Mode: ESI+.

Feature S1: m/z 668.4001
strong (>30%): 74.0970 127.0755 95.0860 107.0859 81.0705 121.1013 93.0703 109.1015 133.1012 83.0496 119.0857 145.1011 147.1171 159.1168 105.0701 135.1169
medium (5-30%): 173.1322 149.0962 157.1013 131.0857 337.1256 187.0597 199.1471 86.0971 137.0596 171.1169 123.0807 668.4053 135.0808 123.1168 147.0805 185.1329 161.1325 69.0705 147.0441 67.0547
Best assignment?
Ion formula probably C35H58NO11+. RT = 7.5 min.
Peaks:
668.4053 C35H58NO11+ precursor
187.0597 C8H11O5+
185.1329 C14H17+
173.1322 C13H17+
171.1169 C13H15+
161.1325 C12H17+
157.1013 C12H13+
149.0962 C10H13O+
147.0805 C10H11O+
147.0441 C9H7O2+
137.0596 C8H9O2+
135.0808 C9H11O+
127.0755 C7H11O2+
123.0807 C8H11O+
119.0857 C9H11+
109.1015 C8H13+
107.0859 C8H11+
105.0701 C8H9+
95.0860 C7H11+
93.0703 C7H9+
83.0496 C5H7O+
81.0705 C6H9+
69.0705 C5H9+
67.0547 C5H7+

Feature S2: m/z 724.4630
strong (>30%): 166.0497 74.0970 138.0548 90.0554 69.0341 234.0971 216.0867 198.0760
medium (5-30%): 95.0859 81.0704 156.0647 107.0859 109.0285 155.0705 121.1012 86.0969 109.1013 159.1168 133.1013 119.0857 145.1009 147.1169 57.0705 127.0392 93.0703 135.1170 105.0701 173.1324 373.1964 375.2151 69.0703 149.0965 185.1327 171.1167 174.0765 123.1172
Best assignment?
Ion C39H66NO11+, likely [M+H]+ of C39H65NO11; structure open. RT = 7.5 min.
Possible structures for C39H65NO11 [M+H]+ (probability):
COC(=O)CNC(=O)CC(C)(O)CC(=O)OC1C(O)CC2(C)C3=C(CCC2C1(C)C)C1(C)CCC(C(CO)CCC(O)C(C)(C)O)C1(C)C(O)C3: 0.30
Fasciculol F, COC(=O)CNC(=O)CC(C)(O)CC(=O)OC1CC2(C)C3=C(CCC2C(C)(C)C1O)C1(C)CCC(C(CO)CCC(O)C(C)(C)O)C1(C)C(O)C3: 0.13
not listed: 0.57
Peaks:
373.1964 C29H25+
234.0971 C9H16NO6+
216.0867 C9H14NO5+
198.0760 C9H12NO4+
185.1327 C14H17+
174.0765 C7H12NO4+
173.1324 C13H17+
171.1167 C13H15+
166.0497 C8H8NO3+
155.0705 C8H11O3+
149.0965 C10H13O+
138.0548 C7H8NO2+
127.0392 C6H7O3+
119.0857 C9H11+
109.1013 C8H13+
109.0285 C6H5O2+
107.0859 C8H11+
105.0701 C8H9+
95.0859 C7H11+
93.0703 C7H9+
90.0554 C3H8NO2+
86.0969 C5H12N+
81.0704 C6H9+
74.0970 C4H12N+
69.0703 C5H9+
69.0341 C4H5O+
57.0705 C4H9+

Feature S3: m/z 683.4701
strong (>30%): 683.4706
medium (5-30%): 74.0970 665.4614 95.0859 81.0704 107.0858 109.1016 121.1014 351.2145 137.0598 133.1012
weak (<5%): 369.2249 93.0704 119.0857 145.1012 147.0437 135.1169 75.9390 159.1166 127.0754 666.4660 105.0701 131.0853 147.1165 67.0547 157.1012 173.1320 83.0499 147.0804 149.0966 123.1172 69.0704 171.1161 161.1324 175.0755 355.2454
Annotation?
Losses from the precursor: H2O to 665.4614. Small ions: 161.1324 C12H17+, 157.1012 C12H13+, 149.0966 C10H13O+, 137.0598 C8H9O2+, 127.0754 C7H11O2+, 119.0857 C9H11+, 109.1016 C8H13+, 107.0858 C8H11+, 105.0701 C8H9+, 95.0859 C7H11+, 93.0704 C7H9+, 69.0704 C5H9+, 67.0547 C5H7+. RT = 7.5 min

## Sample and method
Source given for the study: environmental samples
Mass spectrometer: Q Exactive HF
Preparation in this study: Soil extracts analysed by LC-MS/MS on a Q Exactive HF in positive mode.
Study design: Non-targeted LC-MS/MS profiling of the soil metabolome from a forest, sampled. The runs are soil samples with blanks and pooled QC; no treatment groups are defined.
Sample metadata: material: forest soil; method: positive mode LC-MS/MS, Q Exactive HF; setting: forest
Project: Tuebingen Forest Soil Meta-Metabolome
Repository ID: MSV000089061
